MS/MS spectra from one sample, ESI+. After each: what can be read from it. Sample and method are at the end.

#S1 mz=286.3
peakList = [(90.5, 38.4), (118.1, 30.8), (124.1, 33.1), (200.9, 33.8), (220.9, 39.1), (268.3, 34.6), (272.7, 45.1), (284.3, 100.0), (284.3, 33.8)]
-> Ion formula probably C18H40NO+. This scan alone may not settle the call. RT = 9.0 min

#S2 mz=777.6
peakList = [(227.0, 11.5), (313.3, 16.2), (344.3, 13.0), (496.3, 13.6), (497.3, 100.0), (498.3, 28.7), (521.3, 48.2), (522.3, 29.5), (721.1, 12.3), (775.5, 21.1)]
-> Ion formula probably C42H83KNaO8+. Another ion of the same compound would help confirm this. RT = 9.1 min

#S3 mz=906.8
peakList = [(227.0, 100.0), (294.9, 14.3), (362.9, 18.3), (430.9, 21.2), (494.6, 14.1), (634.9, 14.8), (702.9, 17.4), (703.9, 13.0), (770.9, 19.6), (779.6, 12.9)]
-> Ion formula probably C57H112NO6+. This scan alone may not settle the call. RT = 11.9 min

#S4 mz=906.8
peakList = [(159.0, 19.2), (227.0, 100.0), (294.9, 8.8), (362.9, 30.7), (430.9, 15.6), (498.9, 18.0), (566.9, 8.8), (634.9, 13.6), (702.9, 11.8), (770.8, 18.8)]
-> Ion formula probably C57H112NO6+. This scan alone may not settle the call. RT = 12.4 min

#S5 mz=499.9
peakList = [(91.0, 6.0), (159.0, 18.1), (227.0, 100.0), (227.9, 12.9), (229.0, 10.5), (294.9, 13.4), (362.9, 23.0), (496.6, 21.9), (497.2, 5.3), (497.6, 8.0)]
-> Likely inorganic or metal-containing ion. This scan alone may not settle the call. RT = 12.4 min

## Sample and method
Organism or sample type: Cyanobacteria
Acquired on: maXis
Preparation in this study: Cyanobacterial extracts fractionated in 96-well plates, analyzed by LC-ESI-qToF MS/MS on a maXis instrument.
Method: LC-ESI-qToF MS/MS, maXis
Study: Cyanobacteria
Repository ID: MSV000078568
